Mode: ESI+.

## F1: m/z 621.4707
59.050 -> 0.812 = C3H7O+
67.055 -> 0.379 = C5H7+
71.086 -> 0.393 = C5H11+
81.070 -> 0.612 = C6H9+
93.070 -> 0.363 = C7H9+
95.086 -> 0.555 = C7H11+
107.086 -> 0.349 = C8H11+
109.102 -> 0.403 = C8H13+
121.102 -> 0.328
125.097 -> 0.280 = C8H13O+
133.102 -> 0.276
187.113 -> 0.463 = C13H15O+
337.236 -> 0.829 = C18H34NaO4+
621.472 -> 1.000 = C35H66NaO7+ (precursor)
Result: Tentative composition C35H66NaO7+. Retention time: 5.7 min.

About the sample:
Source: Mus musculus
Acquired on: Q-Exactive
This injection: material: feces
Dataset: assorted dataset
Tags: hypoxia atherosclerosis sleep apnea
Repository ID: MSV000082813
